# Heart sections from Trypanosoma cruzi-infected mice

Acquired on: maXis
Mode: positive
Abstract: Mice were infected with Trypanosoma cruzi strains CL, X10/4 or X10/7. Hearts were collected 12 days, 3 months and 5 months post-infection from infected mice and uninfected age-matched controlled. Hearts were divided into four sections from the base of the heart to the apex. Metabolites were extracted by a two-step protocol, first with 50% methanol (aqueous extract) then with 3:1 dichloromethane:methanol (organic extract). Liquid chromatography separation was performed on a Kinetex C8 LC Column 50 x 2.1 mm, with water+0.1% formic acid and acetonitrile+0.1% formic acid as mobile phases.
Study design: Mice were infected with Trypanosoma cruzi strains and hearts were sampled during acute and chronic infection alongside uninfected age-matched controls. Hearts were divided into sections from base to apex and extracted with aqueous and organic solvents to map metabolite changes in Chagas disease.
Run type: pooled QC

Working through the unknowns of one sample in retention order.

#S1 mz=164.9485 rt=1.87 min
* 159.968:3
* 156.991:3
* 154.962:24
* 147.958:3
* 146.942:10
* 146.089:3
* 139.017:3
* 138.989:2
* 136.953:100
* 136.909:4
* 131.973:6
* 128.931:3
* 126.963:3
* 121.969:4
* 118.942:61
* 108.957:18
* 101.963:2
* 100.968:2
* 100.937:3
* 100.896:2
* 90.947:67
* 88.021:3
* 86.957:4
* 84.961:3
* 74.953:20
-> Likely inorganic or metal-containing ion.

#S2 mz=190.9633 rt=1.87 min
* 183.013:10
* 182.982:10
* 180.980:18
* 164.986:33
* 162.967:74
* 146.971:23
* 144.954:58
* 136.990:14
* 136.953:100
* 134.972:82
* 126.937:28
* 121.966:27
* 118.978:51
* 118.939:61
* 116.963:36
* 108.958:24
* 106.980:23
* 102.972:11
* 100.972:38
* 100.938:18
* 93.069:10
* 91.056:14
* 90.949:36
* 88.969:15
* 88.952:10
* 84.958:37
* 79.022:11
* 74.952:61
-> Likely inorganic or metal-containing ion. This scan alone may not settle the call.

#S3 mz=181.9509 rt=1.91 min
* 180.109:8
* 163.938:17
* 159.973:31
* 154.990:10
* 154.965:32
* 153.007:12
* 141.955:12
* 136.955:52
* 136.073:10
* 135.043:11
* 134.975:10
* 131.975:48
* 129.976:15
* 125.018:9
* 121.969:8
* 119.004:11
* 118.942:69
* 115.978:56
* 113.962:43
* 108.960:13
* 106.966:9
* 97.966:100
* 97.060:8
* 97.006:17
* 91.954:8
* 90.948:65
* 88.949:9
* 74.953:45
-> Likely inorganic or metal-containing ion. This scan alone may not settle the call.

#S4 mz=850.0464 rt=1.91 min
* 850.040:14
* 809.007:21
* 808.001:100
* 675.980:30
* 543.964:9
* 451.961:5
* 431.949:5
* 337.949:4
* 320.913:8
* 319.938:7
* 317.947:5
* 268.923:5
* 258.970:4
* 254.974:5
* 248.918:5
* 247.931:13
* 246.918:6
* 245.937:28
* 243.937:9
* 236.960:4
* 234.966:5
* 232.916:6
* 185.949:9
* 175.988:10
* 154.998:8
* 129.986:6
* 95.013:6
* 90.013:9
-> Neutral losses: C3H6 to 808.001.

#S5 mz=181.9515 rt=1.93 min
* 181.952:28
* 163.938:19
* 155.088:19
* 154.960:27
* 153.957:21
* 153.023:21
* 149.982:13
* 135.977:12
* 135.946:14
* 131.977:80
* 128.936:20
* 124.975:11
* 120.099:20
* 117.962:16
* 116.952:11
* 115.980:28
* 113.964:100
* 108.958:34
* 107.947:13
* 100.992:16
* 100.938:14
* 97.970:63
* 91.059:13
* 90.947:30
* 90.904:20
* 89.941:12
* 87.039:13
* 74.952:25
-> Likely inorganic or metal-containing ion. This scan alone may not settle the call.

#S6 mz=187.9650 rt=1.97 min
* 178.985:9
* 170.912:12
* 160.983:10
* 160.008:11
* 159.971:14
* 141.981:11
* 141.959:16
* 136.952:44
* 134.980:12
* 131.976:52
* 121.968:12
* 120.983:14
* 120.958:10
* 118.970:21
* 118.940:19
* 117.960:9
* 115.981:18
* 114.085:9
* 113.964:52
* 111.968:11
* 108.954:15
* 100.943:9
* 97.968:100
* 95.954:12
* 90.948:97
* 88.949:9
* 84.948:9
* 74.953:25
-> Neutral losses: CH2O2 to 141.959, C2H2O3 to 113.964.

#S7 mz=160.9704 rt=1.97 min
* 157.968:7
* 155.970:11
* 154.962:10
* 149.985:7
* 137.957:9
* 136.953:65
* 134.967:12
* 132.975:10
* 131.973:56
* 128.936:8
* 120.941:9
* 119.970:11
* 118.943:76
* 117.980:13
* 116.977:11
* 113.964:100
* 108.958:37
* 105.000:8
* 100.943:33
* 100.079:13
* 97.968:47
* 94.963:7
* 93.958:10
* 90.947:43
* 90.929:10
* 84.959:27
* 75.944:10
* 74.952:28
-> Likely inorganic or metal-containing ion.

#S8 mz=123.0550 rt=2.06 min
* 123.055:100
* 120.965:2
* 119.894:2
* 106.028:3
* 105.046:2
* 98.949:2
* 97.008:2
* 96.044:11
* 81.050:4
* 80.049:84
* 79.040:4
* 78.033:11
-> Likely Nicotinamide, NC(=O)c1cccnc1 (C6H6N2O, [M+H]+). Class: Pyridines and derivatives.
Chance of each structure for C6H6N2O [M+H]+: Nicotinamide, NC(=O)c1cccnc1 (90%); other (10%)
Assigned peaks: 123.055: precursor; 96.044: C5H6NO+ (loss of HCN); 80.049: C5H6N+ (loss of HNCO); 78.033: C5H4N+ (loss of CH3NO)

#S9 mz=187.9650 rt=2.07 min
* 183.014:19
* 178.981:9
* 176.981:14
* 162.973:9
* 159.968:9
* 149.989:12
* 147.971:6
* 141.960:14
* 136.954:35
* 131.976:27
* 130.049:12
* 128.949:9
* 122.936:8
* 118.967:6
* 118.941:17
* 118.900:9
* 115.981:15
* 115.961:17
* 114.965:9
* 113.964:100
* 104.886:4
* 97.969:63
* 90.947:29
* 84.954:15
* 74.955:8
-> Neutral losses: CH2O2 to 141.960, C2H2O3 to 113.964.

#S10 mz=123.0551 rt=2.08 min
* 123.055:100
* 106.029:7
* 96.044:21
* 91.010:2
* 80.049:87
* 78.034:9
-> Likely Nicotinamide, NC(=O)c1cccnc1 (C6H6N2O, [M+H]+). Class: Pyridines and derivatives.
Chance of each structure for C6H6N2O [M+H]+: Nicotinamide, NC(=O)c1cccnc1 (90%); other (10%)
Assigned peaks: 123.055: precursor; 106.029: C6H4NO+ (loss of NH3); 96.044: C5H6NO+ (loss of HCN); 80.049: C5H6N+ (loss of HNCO); 78.034: C5H4N+ (loss of CH3NO)

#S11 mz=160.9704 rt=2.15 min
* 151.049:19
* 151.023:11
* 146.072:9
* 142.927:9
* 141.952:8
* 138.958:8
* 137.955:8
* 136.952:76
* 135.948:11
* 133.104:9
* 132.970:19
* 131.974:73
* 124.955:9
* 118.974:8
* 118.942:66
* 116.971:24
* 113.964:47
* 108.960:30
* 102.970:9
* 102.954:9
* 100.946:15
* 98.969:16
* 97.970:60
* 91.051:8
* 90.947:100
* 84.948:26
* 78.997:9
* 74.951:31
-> Likely inorganic or metal-containing ion.

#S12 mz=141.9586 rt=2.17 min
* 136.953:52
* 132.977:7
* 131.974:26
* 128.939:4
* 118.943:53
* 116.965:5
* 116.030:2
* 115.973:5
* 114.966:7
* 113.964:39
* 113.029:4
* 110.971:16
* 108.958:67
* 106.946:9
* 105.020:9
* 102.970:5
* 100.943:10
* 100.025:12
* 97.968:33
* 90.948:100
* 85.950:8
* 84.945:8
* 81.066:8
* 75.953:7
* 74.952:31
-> Likely inorganic or metal-containing ion.

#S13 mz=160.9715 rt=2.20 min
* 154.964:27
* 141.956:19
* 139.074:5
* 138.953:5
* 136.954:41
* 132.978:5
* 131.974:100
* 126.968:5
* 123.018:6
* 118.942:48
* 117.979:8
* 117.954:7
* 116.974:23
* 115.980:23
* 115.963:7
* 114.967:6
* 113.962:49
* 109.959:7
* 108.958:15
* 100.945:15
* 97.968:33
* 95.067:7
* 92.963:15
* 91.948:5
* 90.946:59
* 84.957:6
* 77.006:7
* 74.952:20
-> Likely inorganic or metal-containing ion.

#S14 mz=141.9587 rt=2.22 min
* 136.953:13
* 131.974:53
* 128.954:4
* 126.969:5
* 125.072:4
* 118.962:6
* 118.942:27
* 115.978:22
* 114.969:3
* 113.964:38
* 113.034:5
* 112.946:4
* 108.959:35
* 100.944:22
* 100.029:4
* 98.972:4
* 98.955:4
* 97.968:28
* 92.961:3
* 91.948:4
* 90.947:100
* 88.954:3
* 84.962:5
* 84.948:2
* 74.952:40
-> Likely inorganic or metal-containing ion.

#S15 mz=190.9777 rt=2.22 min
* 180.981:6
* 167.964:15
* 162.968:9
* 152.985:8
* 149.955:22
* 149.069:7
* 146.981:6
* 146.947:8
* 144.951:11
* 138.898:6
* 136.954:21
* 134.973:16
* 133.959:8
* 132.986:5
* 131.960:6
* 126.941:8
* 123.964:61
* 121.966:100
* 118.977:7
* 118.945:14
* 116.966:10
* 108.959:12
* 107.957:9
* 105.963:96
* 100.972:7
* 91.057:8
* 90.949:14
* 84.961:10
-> Likely inorganic or metal-containing ion.

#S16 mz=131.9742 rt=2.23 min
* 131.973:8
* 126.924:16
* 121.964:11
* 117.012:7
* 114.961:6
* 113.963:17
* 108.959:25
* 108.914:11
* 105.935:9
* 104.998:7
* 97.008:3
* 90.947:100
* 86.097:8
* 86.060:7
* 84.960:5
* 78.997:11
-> Likely inorganic or metal-containing ion.

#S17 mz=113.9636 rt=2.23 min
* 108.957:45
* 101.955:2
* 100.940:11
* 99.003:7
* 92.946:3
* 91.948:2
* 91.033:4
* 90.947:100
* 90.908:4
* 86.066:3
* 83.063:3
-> Likely inorganic or metal-containing ion.

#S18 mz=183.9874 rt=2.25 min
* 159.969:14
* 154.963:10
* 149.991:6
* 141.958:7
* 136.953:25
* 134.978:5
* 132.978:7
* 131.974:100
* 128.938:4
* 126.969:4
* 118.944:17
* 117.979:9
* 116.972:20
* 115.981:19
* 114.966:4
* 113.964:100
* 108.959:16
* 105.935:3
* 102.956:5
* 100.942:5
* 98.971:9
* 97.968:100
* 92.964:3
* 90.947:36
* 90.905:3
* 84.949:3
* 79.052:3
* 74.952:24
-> Likely inorganic or metal-containing ion.

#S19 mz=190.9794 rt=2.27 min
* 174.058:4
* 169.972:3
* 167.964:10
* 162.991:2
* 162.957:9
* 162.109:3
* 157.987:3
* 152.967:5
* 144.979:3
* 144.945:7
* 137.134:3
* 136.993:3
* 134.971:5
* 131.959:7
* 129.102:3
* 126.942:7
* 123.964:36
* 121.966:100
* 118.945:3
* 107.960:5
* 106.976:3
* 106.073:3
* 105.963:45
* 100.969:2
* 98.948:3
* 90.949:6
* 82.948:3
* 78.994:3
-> Likely inorganic or metal-containing ion. This scan alone may not settle the call.
